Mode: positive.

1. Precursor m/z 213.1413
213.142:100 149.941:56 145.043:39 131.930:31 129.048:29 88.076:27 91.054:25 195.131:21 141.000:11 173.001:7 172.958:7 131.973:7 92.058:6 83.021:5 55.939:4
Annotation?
Losses from the precursor: H2O to 195.131. Eluted at 602 s.

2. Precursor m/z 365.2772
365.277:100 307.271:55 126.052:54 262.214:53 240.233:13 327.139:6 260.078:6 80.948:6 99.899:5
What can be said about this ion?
[M+Na]+ of C19H38N2O3; a weak lead is Lauramidopropyl betaine, CCCCCCCCCCCC(=O)NCCC[N+](C)(C)CC(=O)[O-] or something close to it. Estimated probability 0.51. Eluted at 617 s.
Candidates for C19H38N2O3 [M+Na]+, with the chance of each: Lauramidopropyl betaine, CCCCCCCCCCCC(=O)NCCC[N+](C)(C)CC(=O)[O-] 0.51 | other 0.49
Assigned peaks: 126.052 = C4H9NNaO2+ | 240.233 = C15H30NO+ | 262.214 = C15H29NNaO+ | 307.271 = C17H36N2NaO+ loss of C2H2O2 | 365.277 = C19H38N2NaO3+ precursor

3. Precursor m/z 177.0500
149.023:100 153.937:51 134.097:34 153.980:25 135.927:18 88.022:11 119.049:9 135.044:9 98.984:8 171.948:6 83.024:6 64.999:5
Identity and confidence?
Unknown. Eluted at 623 s.

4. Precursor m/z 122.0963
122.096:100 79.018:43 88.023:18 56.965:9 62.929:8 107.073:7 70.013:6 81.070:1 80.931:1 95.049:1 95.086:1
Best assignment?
Ion formula probably C8H12N+. The call may need more than this one scan. Eluted at 615 s.

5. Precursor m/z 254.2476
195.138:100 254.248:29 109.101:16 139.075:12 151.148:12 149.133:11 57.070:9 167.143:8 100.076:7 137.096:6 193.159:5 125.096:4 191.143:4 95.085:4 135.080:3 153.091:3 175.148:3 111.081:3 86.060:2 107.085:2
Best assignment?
Composition C16H32NO+; not identified further. A better scan would help confirm this. Some main peaks are unassigned, so the spectrum may be mixed. Eluted at 619 s.

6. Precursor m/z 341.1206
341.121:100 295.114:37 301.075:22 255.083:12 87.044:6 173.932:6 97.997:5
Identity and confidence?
C14H22NaO8+; most likely C14H22O8 as [M+Na]+. No structure assigned. A better scan would help confirm this. Estimated probability 0.91. Eluted at 618 s.
Candidates for C14H22O8 [M+Na]+, with the chance of each: O=COCCCOC(=O)CCCCC(=O)OCCCOC=O (in silico) 0.06 | CC(COC(=O)CCCCC(=O)OCC(C)OC=O)OC=O (in silico) 0.04 | other 0.90
Assigned peaks: 87.044 = C4H7O2+ | 255.083 = C10H16NaO6+ loss of C4H6O2 | 295.114 = C13H20NaO6+ loss of CH2O2 | 341.121 = C14H22NaO8+ precursor

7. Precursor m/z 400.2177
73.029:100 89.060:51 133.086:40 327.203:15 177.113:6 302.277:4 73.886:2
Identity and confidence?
Ion formula probably C16H34NO10+. Estimated probability 0.65. Eluted at 603 s.
Candidates for C16H30O10 [M+NH4]+, with the chance of each: O=C(O)CCOCCOCCOCCOCCOCCOCCC(=O)O 0.26 | O=COCCOCCOCCOCCOCCOCCOCCOC=O (in silico) 0.03 | other 0.71
Assigned peaks: 73.029 = C3H5O2+ | 89.060 = C4H9O2+ | 133.086 = C6H13O3+ | 177.113 = C8H17O4+ | 327.203 = C14H31O8+ loss of C2H3NO2

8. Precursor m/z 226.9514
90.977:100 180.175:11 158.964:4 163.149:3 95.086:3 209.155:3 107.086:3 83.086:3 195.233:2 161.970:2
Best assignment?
Reads as salt cluster ion (C3HO4F3Na3+). Estimated probability 0.97. Eluted at 613 s.

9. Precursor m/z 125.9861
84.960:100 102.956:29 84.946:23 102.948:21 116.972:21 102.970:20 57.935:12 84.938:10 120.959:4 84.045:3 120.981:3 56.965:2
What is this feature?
Reads as inorganic or metal-containing ion. Estimated probability 0.80. Eluted at 617 s.

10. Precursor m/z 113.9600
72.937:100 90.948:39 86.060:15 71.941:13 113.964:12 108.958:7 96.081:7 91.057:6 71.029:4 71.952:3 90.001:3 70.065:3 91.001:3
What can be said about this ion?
Reads as inorganic or metal-containing ion. A better scan would help confirm this. Estimated probability 0.78. Eluted at 608 s.

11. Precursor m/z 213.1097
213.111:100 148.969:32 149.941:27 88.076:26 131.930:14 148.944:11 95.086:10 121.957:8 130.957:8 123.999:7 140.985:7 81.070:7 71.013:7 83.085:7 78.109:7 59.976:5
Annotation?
Reads as inorganic or metal-containing ion. A better scan would help confirm this. Estimated probability 0.78. Eluted at 614 s.

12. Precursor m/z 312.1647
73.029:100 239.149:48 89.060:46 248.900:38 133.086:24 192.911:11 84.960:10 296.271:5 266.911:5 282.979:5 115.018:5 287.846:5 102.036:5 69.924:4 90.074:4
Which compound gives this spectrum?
C12H26NO8+; most likely C12H22O8 as [M+NH4]+. No structure assigned. A better scan would help confirm this. Estimated probability 0.72. Eluted at 598 s.
Candidates for C12H22O8 [M+NH4]+, with the chance of each: O=COCCOCCOCCOCCOCCOC=O (in silico) 0.10 | O=C(O)CCOCCOCCOCCOCCC(=O)O 0.05 | other 0.85
Assigned peaks: 73.029 = C3H5O2+ | 89.060 = C4H9O2+ | 133.086 = C6H13O3+ | 239.149 = C10H23O6+ loss of C2H3NO2

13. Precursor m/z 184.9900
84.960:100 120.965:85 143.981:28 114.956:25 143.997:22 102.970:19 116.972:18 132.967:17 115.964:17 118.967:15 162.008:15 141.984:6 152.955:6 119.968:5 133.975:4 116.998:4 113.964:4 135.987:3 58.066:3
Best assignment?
Reads as inorganic or metal-containing ion. Estimated probability 0.80. Eluted at 602 s.

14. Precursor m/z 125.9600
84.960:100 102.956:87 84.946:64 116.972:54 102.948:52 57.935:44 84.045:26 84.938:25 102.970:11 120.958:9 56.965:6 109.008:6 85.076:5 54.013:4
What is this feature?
Reads as inorganic or metal-containing ion. Estimated probability 0.80. Eluted at 622 s.

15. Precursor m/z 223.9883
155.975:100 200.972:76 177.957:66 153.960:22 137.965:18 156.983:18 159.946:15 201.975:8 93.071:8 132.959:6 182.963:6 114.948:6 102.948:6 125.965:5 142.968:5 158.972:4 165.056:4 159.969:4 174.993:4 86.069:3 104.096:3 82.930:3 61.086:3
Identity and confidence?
Reads as inorganic or metal-containing ion. Estimated probability 0.80. Eluted at 625 s.

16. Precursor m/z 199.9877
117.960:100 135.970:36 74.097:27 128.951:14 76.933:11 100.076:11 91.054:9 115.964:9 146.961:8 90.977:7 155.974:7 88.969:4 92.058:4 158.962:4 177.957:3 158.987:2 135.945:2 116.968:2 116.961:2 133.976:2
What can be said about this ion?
Reads as inorganic or metal-containing ion. Estimated probability 0.80. Eluted at 606 s.

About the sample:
MS platform: Q Exactive
Study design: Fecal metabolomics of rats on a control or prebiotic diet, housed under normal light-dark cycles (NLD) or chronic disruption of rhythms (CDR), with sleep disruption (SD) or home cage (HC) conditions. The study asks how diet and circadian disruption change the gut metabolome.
Run type: blank
Data set: ONR Primary - Rat - fecal
Keywords: ONR, Stool, metabolomics, sleep, GNPS
